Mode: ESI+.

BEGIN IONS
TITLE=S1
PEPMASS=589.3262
125.097 32 C8H13O+
157.087 22 C8H13O3+
171.103 48 C9H15O3+
213.114 35 C11H17O4+
227.130 100 C12H19O4+
383.208 36 C20H31O7+
397.225 27 C21H33O7+
401.220 46 C20H33O8+
587.356 24
589.334 26
END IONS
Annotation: Tentative composition C29H49O12+. Eluted at 6.2 min.

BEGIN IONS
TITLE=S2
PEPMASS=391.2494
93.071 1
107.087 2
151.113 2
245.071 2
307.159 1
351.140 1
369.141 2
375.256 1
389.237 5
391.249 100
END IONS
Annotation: Tentative composition C21H36NaO5+. This scan alone may not settle the call. Eluted at 6.9 min.

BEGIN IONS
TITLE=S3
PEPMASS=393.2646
93.074 3
97.102 3 C7H13+
107.086 3 C8H11+
121.104 4 C9H13+
123.042 3
125.096 5 C8H13O+
145.102 3 C11H13+
391.214 6
391.249 13
393.264 100 precursor
END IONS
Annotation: Tentative composition C23H37O5+. Eluted at 6.7 min.

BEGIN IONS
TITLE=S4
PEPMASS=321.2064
93.071 14 C7H9+
105.071 12 C8H9+
151.077 28 C9H11O2+
161.062 30 C10H9O2+
176.085 27
177.090 16 C11H13O2+
189.093 12 C12H13O2+
259.172 18 C17H23O2+ loss of C2H6O2
319.192 22
321.207 100 precursor
END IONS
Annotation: Tentative composition C19H29O4+. Eluted at 6.5 min.

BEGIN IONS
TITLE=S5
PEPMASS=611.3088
171.103 3 C9H15O3+
197.080 5
211.095 10 C9H16NaO4+
227.130 4 C12H19O4+
423.202 25
424.206 4
437.218 13
608.393 4
609.335 8
611.308 100 precursor
END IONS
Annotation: Tentative composition C29H48NaO12+. Eluted at 6.2 min.

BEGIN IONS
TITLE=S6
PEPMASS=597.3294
125.097 3 C8H13O+
171.103 3 C9H15O3+
211.096 8
227.130 6 C12H19O4+
387.241 3
409.223 23
410.227 7
437.218 10 C21H34NaO8+
595.349 29
597.329 100 precursor
END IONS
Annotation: Ion formula C29H50NaO11+; adduct and structure open. Likely class: Glycerolipids. Eluted at 6.3 min.

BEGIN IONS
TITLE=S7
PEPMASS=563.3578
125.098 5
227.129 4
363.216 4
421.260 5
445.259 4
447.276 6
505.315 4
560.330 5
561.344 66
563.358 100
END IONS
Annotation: Ranked ion formulas (unconfirmed): C32H51O8+, score 0.68; C27H51N2O10+, score 0.24. Under C32H51O8+: main product ions: 505.315 C29H45O7+, 447.276 C26H39O6+, 445.259 C26H37O6+, 421.260 C24H37O6+, 363.216 C21H31O5+, 227.129 C12H19O4+, 125.098 C8H13O+. Eluted at 6.1 min.

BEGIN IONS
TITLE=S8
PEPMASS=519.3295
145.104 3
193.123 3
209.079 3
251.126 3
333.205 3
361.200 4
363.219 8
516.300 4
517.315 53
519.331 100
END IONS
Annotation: Ranked ion formulas (unconfirmed): C25H47N2O9+, score 0.36; C28H48NaO7+, score 0.10. Eluted at 6.1 min.

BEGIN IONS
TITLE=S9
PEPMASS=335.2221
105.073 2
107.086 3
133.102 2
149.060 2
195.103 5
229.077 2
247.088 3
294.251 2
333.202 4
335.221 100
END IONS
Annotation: C20H31O4+; most likely C20H30O4 as [M+H]+. No structure assigned. Eluted at 6.4 min.

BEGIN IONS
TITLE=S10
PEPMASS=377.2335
107.086 13 C8H11+
119.086 10 C9H11+
125.097 16 C8H13O+
133.101 10 C10H13+
149.061 12 C9H9O2+
249.148 16 C15H21O3+
267.159 42 C15H23O4+
375.215 25
375.254 12
377.233 100 precursor
END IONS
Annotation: C22H33O5+; most likely C22H32O5 as [M+H]+. No structure assigned. This scan alone may not settle the call. Eluted at 6.7 min.

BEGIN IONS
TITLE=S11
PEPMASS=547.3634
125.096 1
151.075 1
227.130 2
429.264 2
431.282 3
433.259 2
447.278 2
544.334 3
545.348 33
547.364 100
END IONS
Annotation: Tentative composition C30H52NaO7+. Eluted at 6.5 min.

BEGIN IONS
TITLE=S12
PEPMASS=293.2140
81.033 8 C5H5O+
93.071 7 C7H9+
95.050 29 C6H7O+
105.071 9 C8H9+
119.086 8 C9H11+
121.066 12 C8H9O+
149.098 7 C10H13O+
151.113 65 C10H15O+
163.114 10 C11H15O+
293.214 100 precursor
END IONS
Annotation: Ion formula C18H29O3+; adduct and structure open. This scan alone may not settle the call. Eluted at 6.8 min.

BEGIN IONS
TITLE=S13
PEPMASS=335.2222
105.070 3 C8H9+
149.062 2 C9H9O2+
163.113 2 C11H15O+
195.101 3 C11H15O3+
211.065 3
229.077 3
247.086 4
294.243 4
333.205 5
335.222 100 precursor
END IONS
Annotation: Tentative composition C20H31O4+. Eluted at 6.4 min.

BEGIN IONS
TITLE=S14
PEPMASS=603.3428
125.097 33 C8H13O+
153.092 18 C9H13O2+
171.103 48 C9H15O3+
189.114 27 C9H17O4+
227.130 100 C12H19O4+
397.225 60 C21H33O7+
398.229 15
415.236 60 C21H35O8+
416.240 15
585.331 15 C30H49O11+ loss of H2O
END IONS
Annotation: Tentative composition C30H51O12+. Eluted at 6.4 min.

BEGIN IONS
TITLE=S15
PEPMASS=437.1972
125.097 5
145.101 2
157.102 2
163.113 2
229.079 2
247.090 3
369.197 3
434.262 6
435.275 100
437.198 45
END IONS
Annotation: Tentative composition C24H30NaO6+. This scan alone may not settle the call. Some main peaks are unassigned, so the spectrum may be mixed. Eluted at 6.4 min.

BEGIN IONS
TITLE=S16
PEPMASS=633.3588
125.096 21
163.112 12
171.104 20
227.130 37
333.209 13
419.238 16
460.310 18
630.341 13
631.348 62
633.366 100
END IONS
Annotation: Ranked ion formulas (unconfirmed): C42H49O5+, score 0.16. Eluted at 6.2 min.

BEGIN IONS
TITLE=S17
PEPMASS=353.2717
93.071 68 C7H9+
95.086 72 C7H11+
107.086 39 C8H11+
109.102 43 C8H13+
121.102 59 C9H13+
135.117 51 C10H15+
149.134 51 C11H17+
163.151 58 C12H19+
261.223 100 C18H29O+ loss of C3H8O3
351.217 55
END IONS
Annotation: Tentatively the lipid MG 18:3 (C21H36O4, [M+H]+). Eluted at 6.7 min.

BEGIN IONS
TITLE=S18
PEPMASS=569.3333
125.097 12 C8H13O+
153.092 7 C9H13O2+
171.104 10 C9H15O3+
227.129 15
245.138 10
381.227 15
409.225 21 C20H34NaO7+
566.374 27
567.352 44
569.333 100 precursor
END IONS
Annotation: C28H50NaO10+; most likely C28H50O10 as [M+Na]+. No structure assigned. Eluted at 6.2 min.

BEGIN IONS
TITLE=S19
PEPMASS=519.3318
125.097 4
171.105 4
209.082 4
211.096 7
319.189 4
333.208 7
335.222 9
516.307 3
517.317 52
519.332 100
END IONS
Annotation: Ranked ion formulas (unconfirmed): C30H47O7+, score 0.80; C28H48NaO7+, score 0.12. If right, neutral C30H46O7, [M+H]+. Under C30H47O7+: fragment formulas: 335.222 C20H31O4+, 333.208 C20H29O4+, 319.189 C19H27O4+, 211.096 C11H15O4+, 209.082 C11H13O4+, 171.105 C9H15O3+, 125.097 C8H13O+. Eluted at 6.5 min.

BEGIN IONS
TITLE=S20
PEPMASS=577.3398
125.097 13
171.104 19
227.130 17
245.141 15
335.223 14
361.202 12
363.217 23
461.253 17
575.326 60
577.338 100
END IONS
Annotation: Ranked ion formulas (unconfirmed): C32H49O9+, score 0.76. If right, neutral C32H48O9, [M+H]+. Under C32H49O9+: main product ions: 461.253 C26H37O7+, 363.217 C21H31O5+, 361.202 C21H29O5+, 335.223 C20H31O4+, 245.141 C12H21O5+, 227.130 C12H19O4+, 171.104 C9H15O3+, 125.097 C8H13O+. Eluted at 6.5 min.

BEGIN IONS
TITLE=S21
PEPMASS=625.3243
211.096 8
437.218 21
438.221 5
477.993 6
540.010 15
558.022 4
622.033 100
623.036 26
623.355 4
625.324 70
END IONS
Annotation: Tentative composition C30H50NaO12+. This scan alone may not settle the call. Some main peaks are unassigned, so the spectrum may be mixed. Eluted at 6.4 min.

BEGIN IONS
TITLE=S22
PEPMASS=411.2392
107.085 10
127.112 8 C8H15O+
145.104 8 C11H13+
147.118 7 C11H15+
167.073 8 C9H11O3+
201.152 25 C11H21O3+
211.096 35
267.124 8 C12H20NaO5+
409.252 20
411.238 100 precursor
END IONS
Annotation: Tentative composition C20H36NaO7+. Eluted at 6.6 min.

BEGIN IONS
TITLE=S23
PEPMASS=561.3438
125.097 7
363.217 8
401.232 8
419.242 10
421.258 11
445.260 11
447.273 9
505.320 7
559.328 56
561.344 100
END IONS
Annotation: Ranked ion formulas (unconfirmed): C32H49O8+, score 0.78; C27H49N2O10+, score 0.12. Under C32H49O8+: fragment formulas: 505.320 C29H45O7+, 447.273 C26H39O6+, 445.260 C26H37O6+, 421.258 C24H37O6+, 419.242 C24H35O6+, 401.232 C24H33O5+, 363.217 C21H31O5+, 125.097 C8H13O+. Eluted at 6.8 min.

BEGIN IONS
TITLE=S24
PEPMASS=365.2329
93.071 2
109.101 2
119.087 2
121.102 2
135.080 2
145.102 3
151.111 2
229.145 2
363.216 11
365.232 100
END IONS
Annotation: Ranked ion formulas (unconfirmed): C21H33O5+, score 0.56. If right, neutral C21H32O5, [M+H]+. Under C21H33O5+: fragments: 229.145 C12H21O4+, 151.111 C10H15O+, 145.102 C11H13+, 135.080 C9H11O+, 121.102 C9H13+, 119.087 C9H11+, 109.101 C8H13+, 93.071 C7H9+. Eluted at 6.1 min.

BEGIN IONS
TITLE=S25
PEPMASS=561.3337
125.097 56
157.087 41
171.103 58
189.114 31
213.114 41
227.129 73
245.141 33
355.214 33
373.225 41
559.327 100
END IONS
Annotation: Ranked ion formulas (unconfirmed): C34H45N2O5+, score 0.21. Eluted at 6.1 min.

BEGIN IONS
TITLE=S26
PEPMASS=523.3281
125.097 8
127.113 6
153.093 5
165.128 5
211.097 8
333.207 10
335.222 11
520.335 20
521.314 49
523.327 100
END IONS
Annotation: No annotation. Eluted at 6.8 min.

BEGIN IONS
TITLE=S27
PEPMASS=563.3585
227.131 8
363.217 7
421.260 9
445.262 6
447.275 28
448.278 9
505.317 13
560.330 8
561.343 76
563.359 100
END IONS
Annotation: Ranked ion formulas (unconfirmed): C30H52NaO8+, score 0.33; C27H51N2O10+, score 0.13. Eluted at 6.7 min.

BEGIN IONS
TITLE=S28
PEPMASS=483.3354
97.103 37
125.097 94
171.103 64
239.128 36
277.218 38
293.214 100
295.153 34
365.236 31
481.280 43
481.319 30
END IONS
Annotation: Ranked ion formulas (unconfirmed): C27H47O7+, score 0.34. Small ions: 97.103 C7H13+. Eluted at 6.3 min.

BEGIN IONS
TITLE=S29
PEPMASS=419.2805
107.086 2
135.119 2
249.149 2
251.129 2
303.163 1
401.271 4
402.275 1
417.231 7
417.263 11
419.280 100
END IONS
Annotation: Mass differences fit H2O to 401.271. Small ions: 135.119 C10H15+. Eluted at 6.6 min.

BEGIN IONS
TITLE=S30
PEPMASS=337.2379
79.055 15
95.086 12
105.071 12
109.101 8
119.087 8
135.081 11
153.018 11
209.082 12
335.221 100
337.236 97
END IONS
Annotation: Tentative composition C20H33O4+. Eluted at 6.2 min.

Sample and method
Organism: Homo sapiens
MS platform: maXis
Preparation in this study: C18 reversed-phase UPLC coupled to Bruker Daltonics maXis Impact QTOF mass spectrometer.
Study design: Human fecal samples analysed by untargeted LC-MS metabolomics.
This injection: material: feces; method: C18 reversed-phase UPLC, Bruker maXis Impact QTOF
Data set: ONR - Human- QTOF
MassIVE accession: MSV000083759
